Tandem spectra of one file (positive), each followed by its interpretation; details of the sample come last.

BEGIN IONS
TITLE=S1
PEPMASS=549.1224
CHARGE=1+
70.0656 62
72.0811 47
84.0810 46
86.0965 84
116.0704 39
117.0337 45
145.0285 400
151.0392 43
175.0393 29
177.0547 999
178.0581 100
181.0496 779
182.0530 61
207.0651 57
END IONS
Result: Best ion formula, uncertain: C25H25O14+. (p = 0.87). Retention 135 s.
Peaks:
m/z 207.0651 C11H11O4+
m/z 181.0496 C9H9O4+
m/z 177.0547 C10H9O3+
m/z 151.0392 C8H7O3+
m/z 145.0285 C9H5O2+
m/z 117.0337 C8H5O+

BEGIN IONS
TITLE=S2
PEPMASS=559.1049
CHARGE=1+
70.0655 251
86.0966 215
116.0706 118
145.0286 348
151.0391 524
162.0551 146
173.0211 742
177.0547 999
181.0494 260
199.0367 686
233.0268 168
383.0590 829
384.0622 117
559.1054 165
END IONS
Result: Small ions: 116.0706 C5H10NO2+, 86.0966 C5H12N+, 70.0655 C4H8N+. Commonly read as 86.0966 (leucine or isoleucine immonium), 70.0655 (proline immonium), though other structures fit. No formula scored well. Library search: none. Retention 137 s.

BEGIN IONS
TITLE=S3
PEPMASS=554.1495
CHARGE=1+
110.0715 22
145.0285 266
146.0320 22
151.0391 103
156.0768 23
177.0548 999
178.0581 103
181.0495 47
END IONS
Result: Ion C24H28NO14+, likely [M+NH4]+ of C24H24O14; structure open. (p = 0.72). Retention 138 s.
Peaks:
m/z 181.0495 C9H9O4+
m/z 177.0548 C10H9O3+
m/z 151.0391 C8H7O3+
m/z 145.0285 C9H5O2+
Chance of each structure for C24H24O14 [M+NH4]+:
COc1cc(C=CC(=O)OC(C(O)C(=O)O)C(O)C(OC(=O)c2ccc(O)c(OC)c2)C(=O)O)ccc1O (in silico): 0.07
COc1cc(C=CC(=O)OC(C(=O)O)C(O)C(O)C(OC(=O)c2ccc(O)c(OC)c2)C(=O)O)ccc1O (in silico): 0.06
none of these: 0.87

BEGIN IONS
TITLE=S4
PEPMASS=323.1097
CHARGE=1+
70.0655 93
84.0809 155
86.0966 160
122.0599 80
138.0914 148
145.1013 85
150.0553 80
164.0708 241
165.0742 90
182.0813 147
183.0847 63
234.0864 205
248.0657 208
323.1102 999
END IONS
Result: Small ions: 145.1013 C11H13+, 86.0966 C5H12N+, 84.0809 C5H10N+, 70.0655 C4H8N+. Commonly read as 86.0966 (leucine or isoleucine immonium), 84.0809 (lysine or pipecolate immonium), 70.0655 (proline immonium), though other structures fit. No formula scored well. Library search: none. Retention 139 s.

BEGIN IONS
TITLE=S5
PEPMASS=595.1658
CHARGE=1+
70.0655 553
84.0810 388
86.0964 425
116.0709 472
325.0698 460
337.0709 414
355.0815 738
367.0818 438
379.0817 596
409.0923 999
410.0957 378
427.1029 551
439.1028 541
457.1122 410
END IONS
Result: Small ions: 116.0709 C5H10NO2+, 86.0964 C5H12N+, 84.0810 C5H10N+, 70.0655 C4H8N+. Commonly read as 86.0964 (leucine or isoleucine immonium), 84.0810 (lysine or pipecolate immonium), 70.0655 (proline immonium), though other structures fit. No formula scored well. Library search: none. Retention 139 s.

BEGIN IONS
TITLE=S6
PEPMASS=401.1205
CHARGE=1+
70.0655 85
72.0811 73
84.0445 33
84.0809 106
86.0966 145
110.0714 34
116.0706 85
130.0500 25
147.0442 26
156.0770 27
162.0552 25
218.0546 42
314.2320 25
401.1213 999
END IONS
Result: Small ions: 130.0500 C5H8NO3+, 116.0706 C5H10NO2+, 86.0966 C5H12N+, 84.0809 C5H10N+, 84.0445 C4H6NO+, 72.0811 C4H10N+, 70.0655 C4H8N+. Commonly read as 86.0966 (leucine or isoleucine immonium), 84.0809 (lysine or pipecolate immonium), 84.0445 (glutamate or glutamine fragment), though other structures fit. No formula scored well. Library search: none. Retention 140 s.

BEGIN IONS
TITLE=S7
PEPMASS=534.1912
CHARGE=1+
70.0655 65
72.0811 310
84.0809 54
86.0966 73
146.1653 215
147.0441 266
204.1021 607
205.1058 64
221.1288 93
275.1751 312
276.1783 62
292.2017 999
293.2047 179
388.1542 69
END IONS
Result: Ion C25H32N3O8S+, likely [M+H]+ of C25H31N3O8S; structure open. Likely class: Organic sulfuric acids and derivatives. (p = 0.88). Retention 141 s.
Peaks:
m/z 292.2017 C16H26N3O2+
m/z 275.1751 C16H23N2O2+
m/z 221.1288 C12H17N2O2+
m/z 204.1021 C12H14NO2+
m/z 147.0441 C9H7O2+
m/z 146.1653 C7H20N3+
m/z 86.0966 C5H12N+
m/z 84.0809 C5H10N+
m/z 72.0811 C4H10N+
m/z 70.0655 C4H8N+
Chance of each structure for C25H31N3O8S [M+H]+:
O=C(C=Cc1ccc(O)cc1)NCCCCNCCCNC(=O)C=Cc1ccc(O)c(OS(=O)(=O)O)c1 (in silico): 0.12
O=C(C=Cc1ccc(O)cc1)NCCCCNCCCNC(=O)C=Cc1ccc(OS(=O)(=O)O)c(O)c1 (in silico): 0.05
none of these: 0.83

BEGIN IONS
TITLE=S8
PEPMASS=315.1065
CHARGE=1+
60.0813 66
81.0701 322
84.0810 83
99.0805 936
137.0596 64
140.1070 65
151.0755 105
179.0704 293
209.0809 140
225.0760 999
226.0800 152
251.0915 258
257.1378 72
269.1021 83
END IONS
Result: Neutral losses: CH2O2 + H2O to 251.0915. Small ions: 84.0810 C5H10N+, 81.0701 C6H9+, 60.0813 C3H10N+. No formula scored well. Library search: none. Retention 142 s.

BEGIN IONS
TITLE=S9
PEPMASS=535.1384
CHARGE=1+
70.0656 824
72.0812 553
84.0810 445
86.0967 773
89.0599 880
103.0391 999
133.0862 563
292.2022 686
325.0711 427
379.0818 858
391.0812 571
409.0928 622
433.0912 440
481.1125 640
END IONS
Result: Small ions: 133.0862 C6H13O3+, 103.0391 C4H7O3+, 89.0599 C4H9O2+, 86.0967 C5H12N+, 84.0810 C5H10N+, 72.0812 C4H10N+, 70.0656 C4H8N+. Commonly read as 133.0862 (polyethylene glycol unit), 89.0599 (polyethylene glycol unit), 86.0967 (leucine or isoleucine immonium), though other structures fit. No formula scored well. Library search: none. Retention 144 s.

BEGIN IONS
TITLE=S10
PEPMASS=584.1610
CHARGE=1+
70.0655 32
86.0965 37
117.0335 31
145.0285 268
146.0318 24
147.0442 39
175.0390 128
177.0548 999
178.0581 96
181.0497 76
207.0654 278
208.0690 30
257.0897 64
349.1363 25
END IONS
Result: Best ion formula, uncertain: C25H30NO15+. (p = 0.87). Retention 144 s.
Peaks:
m/z 207.0654 C11H11O4+
m/z 181.0497 C9H9O4+
m/z 177.0548 C10H9O3+
m/z 175.0390 C10H7O3+
m/z 145.0285 C9H5O2+
Chance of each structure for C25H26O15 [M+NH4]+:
COc1cc(C=CC(=O)OC(C(=O)O)C(O)C(O)C(OC(=O)c2cc(OC)c(O)c(OC)c2)C(=O)O)ccc1O (in silico): 0.09
COc1cc(C=CC(=O)OC(C(O)C(=O)O)C(O)C(OC(=O)c2cc(OC)c(O)c(OC)c2)C(=O)O)ccc1O (in silico): 0.04
none of these: 0.87

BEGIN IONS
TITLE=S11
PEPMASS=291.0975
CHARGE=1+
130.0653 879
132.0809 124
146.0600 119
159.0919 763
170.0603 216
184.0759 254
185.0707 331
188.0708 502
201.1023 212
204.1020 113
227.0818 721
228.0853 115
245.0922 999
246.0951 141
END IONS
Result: Tentatively Malonyltryptophan, O=C(O)CC(=O)NC(Cc1c[nH]c2ccccc12)C(=O)O (C14H14N2O5, [M+H]+). Likely class: Carboxylic acids and derivatives. (p = 0.67). Retention 144 s.
Peaks:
m/z 245.0922 C13H13N2O3+ (loss of CH2O2)
m/z 227.0818 C13H11N2O2+ (loss of CH2O2 + H2O)
m/z 204.1020 C12H14NO2+ (loss of C2HNO3)
m/z 201.1023 C12H13N2O+ (loss of C2H2O4)
m/z 188.0708 C11H10NO2+ (loss of C3H5NO3)
m/z 185.0707 C11H9N2O+ (loss of C3H6O4)
m/z 184.0759 C12H10NO+ (loss of C2H5NO4)
m/z 170.0603 C11H8NO+ (loss of C3H7NO4)
m/z 159.0919 C10H11N2+ (loss of C4H4O5)
m/z 146.0600 C9H8NO+ (loss of C5H7NO4)
m/z 132.0809 C9H10N+ (loss of C5H5NO5)
m/z 130.0653 C9H8N+ (loss of C5H7NO5)
Chance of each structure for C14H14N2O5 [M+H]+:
Malonyltryptophan, O=C(O)CC(=O)NC(Cc1c[nH]c2ccccc12)C(=O)O: 0.67
none of these: 0.33

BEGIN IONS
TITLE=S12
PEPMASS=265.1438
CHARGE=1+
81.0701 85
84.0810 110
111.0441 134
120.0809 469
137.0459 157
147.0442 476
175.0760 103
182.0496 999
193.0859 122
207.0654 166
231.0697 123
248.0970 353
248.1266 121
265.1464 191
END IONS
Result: Small ions: 120.0809 C8H10N+, 84.0810 C5H10N+, 81.0701 C6H9+. Commonly read as 120.0809 (phenylalanine immonium), though other structures fit. No formula scored well. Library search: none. Retention 147 s.

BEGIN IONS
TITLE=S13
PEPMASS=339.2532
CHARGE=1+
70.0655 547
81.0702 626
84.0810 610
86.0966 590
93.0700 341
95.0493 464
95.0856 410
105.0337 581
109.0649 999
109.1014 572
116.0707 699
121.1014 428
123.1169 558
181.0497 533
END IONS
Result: Small ions: 123.1169 C9H15+, 116.0707 C5H10NO2+, 109.1014 C8H13+, 95.0856 C7H11+, 95.0493 C6H7O+, 93.0700 C7H9+, 86.0966 C5H12N+, 84.0810 C5H10N+, 81.0702 C6H9+, 70.0655 C4H8N+. Commonly read as 86.0966 (leucine or isoleucine immonium), 84.0810 (lysine or pipecolate immonium), 70.0655 (proline immonium), though other structures fit. No formula scored well. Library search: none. Retention 148 s.

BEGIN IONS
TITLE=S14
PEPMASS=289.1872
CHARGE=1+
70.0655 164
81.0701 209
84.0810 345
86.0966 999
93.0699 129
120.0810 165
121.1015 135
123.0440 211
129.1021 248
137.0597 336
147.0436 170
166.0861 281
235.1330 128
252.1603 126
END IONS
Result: Small ions: 120.0810 C8H10N+, 93.0699 C7H9+, 86.0966 C5H12N+, 84.0810 C5H10N+, 81.0701 C6H9+, 70.0655 C4H8N+. Commonly read as 120.0810 (phenylalanine immonium), 86.0966 (leucine or isoleucine immonium), 84.0810 (lysine or pipecolate immonium), though other structures fit. Candidate ion formulas, none certain: C12H25N4O4+, score 0.12. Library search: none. Retention 149 s.

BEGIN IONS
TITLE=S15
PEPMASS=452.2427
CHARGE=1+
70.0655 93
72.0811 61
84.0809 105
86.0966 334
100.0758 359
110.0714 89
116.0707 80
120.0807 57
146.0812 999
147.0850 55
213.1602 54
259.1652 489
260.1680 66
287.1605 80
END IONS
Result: Ion C22H34N3O7+, likely [M+H]+ of C22H33N3O7; structure open. (p = 0.89). Retention 150 s.
Peaks:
m/z 287.1605 C13H23N2O5+ (loss of C9H11NO2)
m/z 259.1652 C12H23N2O4+ (loss of C10H11NO3)
m/z 213.1602 C11H21N2O2+
m/z 146.0812 C6H12NO3+
m/z 120.0807 C8H10N+
m/z 116.0707 C5H10NO2+
m/z 110.0714 C5H8N3+
m/z 100.0758 C5H10NO+
m/z 86.0966 C5H12N+
m/z 84.0809 C5H10N+
m/z 72.0811 C4H10N+
m/z 70.0655 C4H8N+

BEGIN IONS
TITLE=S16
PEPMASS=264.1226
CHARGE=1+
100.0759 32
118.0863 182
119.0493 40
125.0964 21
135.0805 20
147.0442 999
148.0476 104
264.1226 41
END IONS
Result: Ion C14H18NO4+, likely [M+H]+ of C14H17NO4; structure open. (p = 0.73). Retention 151 s.
Peaks:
m/z 264.1226 C14H18NO4+ precursor
m/z 147.0442 C9H7O2+ (loss of C5H11NO2)
m/z 119.0493 C8H7O+ (loss of C6H11NO3)
m/z 118.0863 C5H12NO2+ (loss of C9H6O2)
Chance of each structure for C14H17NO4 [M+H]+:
CN(CCCC(=O)O)C(=O)C=Cc1ccc(O)cc1: 0.24
none of these: 0.76

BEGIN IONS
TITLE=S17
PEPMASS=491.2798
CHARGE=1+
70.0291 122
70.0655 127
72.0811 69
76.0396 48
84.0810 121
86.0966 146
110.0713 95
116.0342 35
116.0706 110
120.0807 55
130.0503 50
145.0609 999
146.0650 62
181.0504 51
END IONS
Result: Small ions: 145.0609 C5H9N2O3+, 120.0807 C8H10N+, 116.0706 C5H10NO2+, 86.0966 C5H12N+, 84.0810 C5H10N+, 72.0811 C4H10N+, 70.0655 C4H8N+, 70.0291 C3H4NO+. No formula scored well. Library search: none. Retention 151 s.

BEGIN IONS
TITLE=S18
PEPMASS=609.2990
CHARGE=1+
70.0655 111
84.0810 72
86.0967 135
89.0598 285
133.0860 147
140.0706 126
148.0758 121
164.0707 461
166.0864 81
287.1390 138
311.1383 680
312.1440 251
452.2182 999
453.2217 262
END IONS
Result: Small ions: 89.0598 C4H9O2+, 86.0967 C5H12N+, 84.0810 C5H10N+, 70.0655 C4H8N+. Commonly read as 89.0598 (polyethylene glycol unit), though other structures fit. No formula scored well. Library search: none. Retention 153 s.

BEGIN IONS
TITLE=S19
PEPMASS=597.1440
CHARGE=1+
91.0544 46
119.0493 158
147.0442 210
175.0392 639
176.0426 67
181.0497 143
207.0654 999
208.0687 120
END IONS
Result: Best ion formula, uncertain: C26H29O16+. Likely class: Organooxygen compounds. (p = 0.79). Retention 154 s.
Peaks:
m/z 207.0654 C11H11O4+
m/z 181.0497 C9H9O4+
m/z 175.0392 C10H7O3+
m/z 147.0442 C9H7O2+
m/z 119.0493 C8H7O+
m/z 91.0544 C7H7+

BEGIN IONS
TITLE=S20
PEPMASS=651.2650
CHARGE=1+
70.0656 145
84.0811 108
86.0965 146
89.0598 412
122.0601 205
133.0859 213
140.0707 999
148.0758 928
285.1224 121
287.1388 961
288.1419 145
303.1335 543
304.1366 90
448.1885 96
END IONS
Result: Best ion formula, uncertain: C33H39N4O10+. (p = 0.54). Retention 154 s.
Peaks:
m/z 448.1885 C25H26N3O5+
m/z 303.1335 C16H19N2O4+
m/z 287.1388 C16H19N2O3+
m/z 285.1224 C16H17N2O3+
m/z 148.0758 C9H10NO+
m/z 140.0707 C7H10NO2+
m/z 133.0859 C6H13O3+
m/z 122.0601 C7H8NO+
m/z 89.0598 C4H9O2+
m/z 86.0965 C5H12N+
m/z 84.0811 C5H10N+
m/z 70.0656 C4H8N+

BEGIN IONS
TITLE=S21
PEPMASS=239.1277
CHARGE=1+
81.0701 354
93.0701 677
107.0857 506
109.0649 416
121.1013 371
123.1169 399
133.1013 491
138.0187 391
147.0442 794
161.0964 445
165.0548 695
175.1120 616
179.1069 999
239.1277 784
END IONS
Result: Neutral losses: C2H4O2 to 179.1069, CH2O2 + H2O to 175.1120, C5H8O4 to 107.0857, C6H10O4 to 93.0701. Small ions: 133.1013 C10H13+, 123.1169 C9H15+, 107.0857 C8H11+, 93.0701 C7H9+, 81.0701 C6H9+. No formula scored well. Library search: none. Retention 154 s.

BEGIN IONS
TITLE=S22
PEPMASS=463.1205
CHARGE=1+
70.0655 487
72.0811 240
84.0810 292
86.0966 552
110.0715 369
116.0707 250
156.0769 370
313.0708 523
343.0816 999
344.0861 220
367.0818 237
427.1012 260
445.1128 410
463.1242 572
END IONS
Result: Neutral losses: 2 H2O to 427.1012. Small ions: 116.0707 C5H10NO2+, 86.0966 C5H12N+, 84.0810 C5H10N+, 72.0811 C4H10N+, 70.0655 C4H8N+. Commonly read as 86.0966 (leucine or isoleucine immonium), 84.0810 (lysine or pipecolate immonium), 70.0655 (proline immonium), though other structures fit. No formula scored well. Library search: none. Retention 155 s.

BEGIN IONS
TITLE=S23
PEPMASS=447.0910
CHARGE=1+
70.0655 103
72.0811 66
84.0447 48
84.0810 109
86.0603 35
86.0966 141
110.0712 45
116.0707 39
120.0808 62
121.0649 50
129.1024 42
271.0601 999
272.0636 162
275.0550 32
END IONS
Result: Neutral losses: C6H8O6 to 271.0601. Small ions: 120.0808 C8H10N+, 86.0966 C5H12N+, 84.0810 C5H10N+, 72.0811 C4H10N+, 70.0655 C4H8N+. Candidate ion formulas, none certain: C15H20N4O10P+, score 0.18. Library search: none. Retention 155 s.

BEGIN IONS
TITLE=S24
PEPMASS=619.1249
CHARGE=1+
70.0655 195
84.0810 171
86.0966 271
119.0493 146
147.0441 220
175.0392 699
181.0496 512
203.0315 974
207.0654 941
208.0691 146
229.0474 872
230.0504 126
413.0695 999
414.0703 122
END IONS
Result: Small ions: 86.0966 C5H12N+, 84.0810 C5H10N+, 70.0655 C4H8N+. Commonly read as 86.0966 (leucine or isoleucine immonium), 84.0810 (lysine or pipecolate immonium), 70.0655 (proline immonium), though other structures fit. No formula scored well. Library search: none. Retention 155 s.

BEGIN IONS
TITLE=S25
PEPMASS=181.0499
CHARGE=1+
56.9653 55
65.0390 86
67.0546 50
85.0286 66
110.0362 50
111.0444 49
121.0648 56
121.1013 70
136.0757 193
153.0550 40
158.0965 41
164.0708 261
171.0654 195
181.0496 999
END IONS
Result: The ion is C9H9O4+. Retention 157 s.

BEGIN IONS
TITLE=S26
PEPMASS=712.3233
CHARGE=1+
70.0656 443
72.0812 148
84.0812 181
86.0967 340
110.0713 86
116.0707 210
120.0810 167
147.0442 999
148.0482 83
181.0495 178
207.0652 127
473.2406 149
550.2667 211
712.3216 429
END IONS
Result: Ion C30H51N5NaO11S+, likely [M+Na]+ of C30H51N5O11S; structure open. This ion alone may not settle the call. (p = 0.78). Retention 157 s.
Peaks:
m/z 712.3216 C30H51N5NaO11S+ precursor
m/z 550.2667 C24H41N5NaO6S+ (loss of C6H10O5)
m/z 147.0442 C9H7O2+
m/z 120.0810 C8H10N+
m/z 116.0707 C5H10NO2+
m/z 110.0713 C5H8N3+
m/z 86.0967 C5H12N+
m/z 84.0812 C5H10N+
m/z 72.0812 C4H10N+
m/z 70.0656 C4H8N+

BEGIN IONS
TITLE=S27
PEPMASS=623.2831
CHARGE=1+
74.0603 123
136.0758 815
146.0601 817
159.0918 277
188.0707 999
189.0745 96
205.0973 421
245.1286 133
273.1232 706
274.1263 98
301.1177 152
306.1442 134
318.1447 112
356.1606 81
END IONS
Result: Best ion formula, uncertain: C31H39N6O8+. (p = 0.76). Retention 158 s.
Peaks:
m/z 356.1606 C19H22N3O4+
m/z 318.1447 C16H20N3O4+
m/z 306.1442 C15H20N3O4+
m/z 301.1177 C16H17N2O4+
m/z 273.1232 C15H17N2O3+
m/z 245.1286 C14H17N2O2+
m/z 205.0973 C11H13N2O2+
m/z 188.0707 C11H10NO2+
m/z 159.0918 C10H11N2+
m/z 146.0601 C9H8NO+
m/z 136.0758 C8H10NO+
m/z 74.0603 C3H8NO+

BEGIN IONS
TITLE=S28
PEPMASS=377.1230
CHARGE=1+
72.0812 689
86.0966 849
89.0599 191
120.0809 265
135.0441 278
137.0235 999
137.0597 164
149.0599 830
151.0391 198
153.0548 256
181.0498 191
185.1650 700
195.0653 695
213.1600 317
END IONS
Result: Small ions: 153.0548 C8H9O3+, 120.0809 C8H10N+, 89.0599 C4H9O2+, 86.0966 C5H12N+, 72.0812 C4H10N+. Commonly read as 120.0809 (phenylalanine immonium), 89.0599 (polyethylene glycol unit), 86.0966 (leucine or isoleucine immonium), though other structures fit. No formula scored well. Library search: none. Retention 158 s.

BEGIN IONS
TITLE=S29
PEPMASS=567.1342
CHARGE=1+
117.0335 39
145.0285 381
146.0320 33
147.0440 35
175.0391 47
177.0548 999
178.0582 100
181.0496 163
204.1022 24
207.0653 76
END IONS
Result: Best ion formula, uncertain: C25H27O15+. (p = 0.66). Retention 159 s.
Peaks:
m/z 207.0653 C11H11O4+
m/z 181.0496 C9H9O4+
m/z 177.0548 C10H9O3+
m/z 175.0391 C10H7O3+
m/z 145.0285 C9H5O2+
Chance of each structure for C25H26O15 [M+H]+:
COc1cc(C=CC(=O)OC(C(=O)O)C(O)C(O)C(OC(=O)c2cc(OC)c(O)c(OC)c2)C(=O)O)ccc1O (in silico): 0.13
none of these: 0.87

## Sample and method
Sample origin: Mus musculus
Acquired on: Q Exactive
Preparation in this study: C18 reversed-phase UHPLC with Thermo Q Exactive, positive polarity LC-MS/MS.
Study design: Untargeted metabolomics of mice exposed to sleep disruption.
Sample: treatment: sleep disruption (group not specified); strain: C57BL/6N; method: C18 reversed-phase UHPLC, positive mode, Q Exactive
Study: ONR MouseStudy
